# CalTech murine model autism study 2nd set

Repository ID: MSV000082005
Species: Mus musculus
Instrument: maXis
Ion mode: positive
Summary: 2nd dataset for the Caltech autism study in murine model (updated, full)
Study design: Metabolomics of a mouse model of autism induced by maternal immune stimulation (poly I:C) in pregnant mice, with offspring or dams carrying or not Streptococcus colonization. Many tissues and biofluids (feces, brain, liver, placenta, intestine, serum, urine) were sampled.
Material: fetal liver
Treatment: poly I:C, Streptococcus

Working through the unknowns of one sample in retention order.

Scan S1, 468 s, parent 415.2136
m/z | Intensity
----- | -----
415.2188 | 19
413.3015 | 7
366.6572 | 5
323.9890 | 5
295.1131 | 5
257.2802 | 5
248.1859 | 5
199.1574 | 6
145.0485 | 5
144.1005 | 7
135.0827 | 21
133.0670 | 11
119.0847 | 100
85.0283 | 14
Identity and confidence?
Ion C24H31O6+, likely [M+H]+ of C24H30O6; structure open. A better scan would help confirm this.
Annotated peaks: 145.0485 C6H9O4+; 119.0847 C9H11+; 85.0283 C4H5O2+
Chance of each structure for C24H30O6 [M+H]+: Dimethyldibenzylidene sorbitol, Cc1ccc(C2OC3COC(c4ccc(C)c(C)c4)OC3C(C(O)CO)O2)cc1C: 0.12; CCc1ccc(C2OC3COC(c4ccc(CC)cc4)OC3C(C(O)CO)O2)cc1: 0.05; Cc1ccc(C2OC3COC(c4ccc(C)cc4C)OC3C(C(O)CO)O2)c(C)c1: 0.03; something else: 0.80

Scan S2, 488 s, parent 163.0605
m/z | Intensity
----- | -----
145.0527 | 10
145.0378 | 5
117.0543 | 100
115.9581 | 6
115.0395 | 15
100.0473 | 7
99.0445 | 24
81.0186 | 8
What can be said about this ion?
Tentative composition C6H11O5+. This spectrum alone may not be enough to confirm it.
Annotated peaks: 117.0543 C5H9O3+ (loss of CH2O2); 115.0395 C5H7O3+ (loss of CH4O2); 99.0445 C5H7O2+ (loss of CH2O2 + H2O); 81.0186 CH5O4+ (loss of C5H6O)

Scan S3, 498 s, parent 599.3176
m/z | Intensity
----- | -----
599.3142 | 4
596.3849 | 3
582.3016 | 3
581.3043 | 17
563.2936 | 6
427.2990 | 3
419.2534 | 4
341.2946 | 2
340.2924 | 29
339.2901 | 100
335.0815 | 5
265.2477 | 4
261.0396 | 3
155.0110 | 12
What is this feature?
Ion C27H52O12P+, likely [M+H]+ of C27H51O12P; structure open. Class: Glycerophospholipids.
Annotated peaks: 599.3142 C27H52O12P+ precursor; 581.3043 C27H50O11P+ (loss of H2O); 563.2936 C27H48O10P+ (loss of 2 H2O); 419.2534 C21H40O6P+; 339.2901 C21H39O3+; 155.0110 C3H8O5P+

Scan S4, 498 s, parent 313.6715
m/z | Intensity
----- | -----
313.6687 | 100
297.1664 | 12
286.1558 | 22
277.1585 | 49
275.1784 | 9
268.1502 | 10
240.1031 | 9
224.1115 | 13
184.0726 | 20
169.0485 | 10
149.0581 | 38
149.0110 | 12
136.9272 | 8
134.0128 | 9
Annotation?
Not annotated.

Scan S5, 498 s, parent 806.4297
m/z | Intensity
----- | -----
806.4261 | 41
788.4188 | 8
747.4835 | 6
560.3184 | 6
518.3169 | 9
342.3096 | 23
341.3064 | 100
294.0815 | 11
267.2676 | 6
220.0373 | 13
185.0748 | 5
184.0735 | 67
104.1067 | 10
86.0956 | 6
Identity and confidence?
Small ions: 104.1067 C5H14NO+, 86.0956 C5H12N+.

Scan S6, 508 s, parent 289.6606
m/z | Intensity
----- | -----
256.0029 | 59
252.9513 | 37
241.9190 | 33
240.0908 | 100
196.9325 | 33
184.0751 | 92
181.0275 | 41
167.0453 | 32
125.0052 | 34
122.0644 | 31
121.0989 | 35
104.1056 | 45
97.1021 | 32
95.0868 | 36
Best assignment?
Not annotated.

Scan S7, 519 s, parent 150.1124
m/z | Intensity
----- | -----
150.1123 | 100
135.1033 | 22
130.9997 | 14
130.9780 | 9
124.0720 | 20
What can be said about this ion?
Tentative composition C6H16NO3+.

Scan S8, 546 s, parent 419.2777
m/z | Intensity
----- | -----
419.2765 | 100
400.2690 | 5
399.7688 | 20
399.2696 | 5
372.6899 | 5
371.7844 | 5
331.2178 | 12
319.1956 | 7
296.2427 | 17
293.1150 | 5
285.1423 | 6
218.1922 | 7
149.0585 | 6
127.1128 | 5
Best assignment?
Mass differences fit HF to 399.2696.

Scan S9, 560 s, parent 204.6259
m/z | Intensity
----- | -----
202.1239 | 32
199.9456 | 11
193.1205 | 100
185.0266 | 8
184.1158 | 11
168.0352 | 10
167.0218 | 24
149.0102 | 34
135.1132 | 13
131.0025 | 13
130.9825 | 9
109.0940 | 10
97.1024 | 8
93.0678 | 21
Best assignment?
Not annotated.

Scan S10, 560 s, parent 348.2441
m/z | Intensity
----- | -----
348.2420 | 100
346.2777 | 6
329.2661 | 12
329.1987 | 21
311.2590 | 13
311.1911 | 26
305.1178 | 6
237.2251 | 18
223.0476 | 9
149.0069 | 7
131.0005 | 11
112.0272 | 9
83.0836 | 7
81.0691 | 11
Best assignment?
Small ions: 81.0691 C6H9+.

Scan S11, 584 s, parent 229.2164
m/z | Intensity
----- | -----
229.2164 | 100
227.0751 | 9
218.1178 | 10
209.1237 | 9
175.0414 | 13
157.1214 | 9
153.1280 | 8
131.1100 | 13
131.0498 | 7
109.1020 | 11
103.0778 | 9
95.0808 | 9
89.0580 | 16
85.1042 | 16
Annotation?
Ion C14H29O2+, likely [M+H]+ of C14H28O2; structure open.

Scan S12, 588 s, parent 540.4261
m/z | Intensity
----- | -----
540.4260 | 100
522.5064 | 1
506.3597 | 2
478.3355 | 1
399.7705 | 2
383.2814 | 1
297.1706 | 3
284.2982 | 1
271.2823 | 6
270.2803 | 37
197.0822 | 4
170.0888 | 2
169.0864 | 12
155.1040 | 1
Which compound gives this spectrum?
Ranked ion formulas (unconfirmed): C31H58NO6+, score 0.64. If C31H58NO6+: fragment formulas: 297.1706 C16H25O5+, 270.2803 C17H36NO+, 169.0864 C9H13O3+.

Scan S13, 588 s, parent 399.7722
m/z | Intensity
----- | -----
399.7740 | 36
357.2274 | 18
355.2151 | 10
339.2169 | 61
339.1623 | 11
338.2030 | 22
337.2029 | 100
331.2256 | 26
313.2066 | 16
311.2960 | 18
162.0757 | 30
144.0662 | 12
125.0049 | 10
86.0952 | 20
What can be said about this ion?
Small ions: 86.0952 C5H12N+. Commonly read as 86.0952 (leucine or isoleucine immonium), though other structures fit.

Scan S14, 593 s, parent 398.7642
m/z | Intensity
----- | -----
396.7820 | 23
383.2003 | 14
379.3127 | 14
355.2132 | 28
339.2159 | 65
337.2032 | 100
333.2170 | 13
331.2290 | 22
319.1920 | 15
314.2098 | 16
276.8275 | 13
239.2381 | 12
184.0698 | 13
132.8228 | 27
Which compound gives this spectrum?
No confident match or formula.

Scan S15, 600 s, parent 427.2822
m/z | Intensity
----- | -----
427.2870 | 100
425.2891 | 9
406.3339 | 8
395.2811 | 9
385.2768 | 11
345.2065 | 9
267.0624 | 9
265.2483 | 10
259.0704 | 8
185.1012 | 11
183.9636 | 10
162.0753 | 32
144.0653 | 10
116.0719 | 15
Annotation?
Small ions: 144.0653 C6H10NO3+.

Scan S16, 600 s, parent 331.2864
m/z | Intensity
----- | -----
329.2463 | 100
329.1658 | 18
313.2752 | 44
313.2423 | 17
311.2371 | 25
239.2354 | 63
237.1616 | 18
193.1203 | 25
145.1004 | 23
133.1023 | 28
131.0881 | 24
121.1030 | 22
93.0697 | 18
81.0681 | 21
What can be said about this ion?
Mass differences fit H2O to 313.2752. Small ions: 93.0697 C7H9+.

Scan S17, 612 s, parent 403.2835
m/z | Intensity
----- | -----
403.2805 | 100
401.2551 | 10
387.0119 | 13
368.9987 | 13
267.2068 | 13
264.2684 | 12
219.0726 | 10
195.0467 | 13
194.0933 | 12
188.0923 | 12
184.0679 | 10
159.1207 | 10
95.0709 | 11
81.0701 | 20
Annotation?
Small ions: 81.0701 C6H9+.

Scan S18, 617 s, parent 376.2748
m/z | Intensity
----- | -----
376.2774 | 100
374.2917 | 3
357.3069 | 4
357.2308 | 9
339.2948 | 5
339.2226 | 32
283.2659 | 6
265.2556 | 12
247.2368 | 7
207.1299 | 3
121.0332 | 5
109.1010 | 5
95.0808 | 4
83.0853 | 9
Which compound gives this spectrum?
Small ions: 109.1010 C8H13+, 83.0853 C6H11+.

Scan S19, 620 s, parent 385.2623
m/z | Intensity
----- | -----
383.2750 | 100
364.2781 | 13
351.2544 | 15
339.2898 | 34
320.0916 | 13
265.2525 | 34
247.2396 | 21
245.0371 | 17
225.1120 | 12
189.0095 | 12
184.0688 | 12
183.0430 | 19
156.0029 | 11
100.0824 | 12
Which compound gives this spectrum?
No confident match or formula.

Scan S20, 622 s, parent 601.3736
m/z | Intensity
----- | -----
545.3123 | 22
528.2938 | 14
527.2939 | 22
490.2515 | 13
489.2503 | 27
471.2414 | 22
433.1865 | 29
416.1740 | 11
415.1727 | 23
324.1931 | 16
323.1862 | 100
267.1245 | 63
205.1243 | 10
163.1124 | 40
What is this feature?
Tentative composition C35H53O8+.
Annotated peaks: 545.3123 C31H45O8+ (loss of C4H8); 489.2503 C27H37O8+; 433.1865 C23H29O8+; 415.1727 C23H27O7+; 324.1931 C18H28O5+•; 323.1862 C18H27O5+; 163.1124 C11H15O+
Chance of each structure for C35H52O8 [M+H]+: CC(C)(C)c1cc(CCC(=O)OCC(CO)(CO)COC(=O)CCc2cc(C(C)(C)C)c(O)c(C(C)(C)C)c2)ccc1O (in silico): 0.13; something else: 0.87

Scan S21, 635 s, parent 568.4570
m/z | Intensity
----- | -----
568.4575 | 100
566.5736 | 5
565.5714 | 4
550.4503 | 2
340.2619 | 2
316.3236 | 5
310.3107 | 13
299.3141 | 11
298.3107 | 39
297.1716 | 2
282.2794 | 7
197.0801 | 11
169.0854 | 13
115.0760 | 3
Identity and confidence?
Tentative composition C33H62NO6+.
Annotated peaks: 568.4575 C33H62NO6+ precursor; 310.3107 C20H40NO+; 298.3107 C19H40NO+; 282.2794 C18H36NO+; 197.0801 C10H13O4+; 169.0854 C9H13O3+; 115.0760 C6H11O2+

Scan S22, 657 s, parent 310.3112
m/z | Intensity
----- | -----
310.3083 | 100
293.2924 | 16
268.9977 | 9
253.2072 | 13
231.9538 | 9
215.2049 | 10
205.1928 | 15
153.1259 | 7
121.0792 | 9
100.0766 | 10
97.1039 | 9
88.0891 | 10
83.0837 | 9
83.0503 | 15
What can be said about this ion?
Composition C20H40NO+; not identified further. A better scan would help confirm this.

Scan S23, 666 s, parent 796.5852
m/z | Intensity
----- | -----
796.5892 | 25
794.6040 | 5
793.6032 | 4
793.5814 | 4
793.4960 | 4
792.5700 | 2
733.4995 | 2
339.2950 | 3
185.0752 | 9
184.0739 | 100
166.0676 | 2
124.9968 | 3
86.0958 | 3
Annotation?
Tentative composition C45H83NO8P+. Class: Glycerophospholipids.
Annotated peaks: 796.5892 C45H83NO8P+ precursor; 184.0739 C5H15NO4P+

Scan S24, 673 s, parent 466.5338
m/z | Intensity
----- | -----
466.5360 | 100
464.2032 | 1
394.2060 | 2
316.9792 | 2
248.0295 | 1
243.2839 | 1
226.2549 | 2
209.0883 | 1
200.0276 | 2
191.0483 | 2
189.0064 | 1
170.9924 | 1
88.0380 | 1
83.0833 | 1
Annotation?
Tentative composition C32H68N+. A better scan would help confirm this.

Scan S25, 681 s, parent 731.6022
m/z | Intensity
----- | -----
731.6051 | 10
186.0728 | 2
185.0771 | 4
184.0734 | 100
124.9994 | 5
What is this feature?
Composition C41H84N2O6P+; not identified further. Class: Sphingolipids. A better scan would help confirm this.
Annotated peaks: 731.6051 C41H84N2O6P+ precursor; 184.0734 C5H15NO4P+; 124.9994 C2H6O4P+

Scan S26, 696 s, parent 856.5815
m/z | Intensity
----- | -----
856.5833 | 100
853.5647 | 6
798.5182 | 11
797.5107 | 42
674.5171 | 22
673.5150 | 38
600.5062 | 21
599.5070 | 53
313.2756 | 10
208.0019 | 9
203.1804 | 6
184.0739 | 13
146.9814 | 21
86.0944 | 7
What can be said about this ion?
Tentative composition C48H84NNaO8P+. Class: Glycerophospholipids.
Annotated peaks: 856.5833 C48H84NNaO8P+ precursor; 798.5182 C45H76NaO8P+•; 797.5107 C45H75NaO8P+ (loss of C3H9N); 203.1804 C15H23+; 146.9814 C2H5NaO4P+

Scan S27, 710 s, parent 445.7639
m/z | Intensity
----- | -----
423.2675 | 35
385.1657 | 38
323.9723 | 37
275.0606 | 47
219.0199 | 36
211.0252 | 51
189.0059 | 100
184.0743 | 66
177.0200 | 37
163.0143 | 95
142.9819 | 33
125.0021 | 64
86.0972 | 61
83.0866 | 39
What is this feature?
Small ions: 86.0972 C5H12N+.

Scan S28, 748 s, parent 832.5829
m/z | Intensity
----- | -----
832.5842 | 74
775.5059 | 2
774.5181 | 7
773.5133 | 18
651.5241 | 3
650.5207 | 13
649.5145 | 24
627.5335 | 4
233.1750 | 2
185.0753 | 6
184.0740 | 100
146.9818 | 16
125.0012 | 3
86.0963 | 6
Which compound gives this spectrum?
Tentative composition C46H84NNaO8P+. Class: Glycerophospholipids.
Annotated peaks: 832.5842 C46H84NNaO8P+ precursor; 650.5207 C37H74NNaO4P+; 146.9818 C2H5NaO4P+; 86.0963 C5H12N+

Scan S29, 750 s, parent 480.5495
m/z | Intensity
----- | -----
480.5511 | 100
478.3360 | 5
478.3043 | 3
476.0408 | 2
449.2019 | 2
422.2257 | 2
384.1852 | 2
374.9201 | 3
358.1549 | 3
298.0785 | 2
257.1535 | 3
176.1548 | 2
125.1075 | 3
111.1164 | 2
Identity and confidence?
Small ions: 125.1075 C7H13N2+, 111.1164 C8H15+.
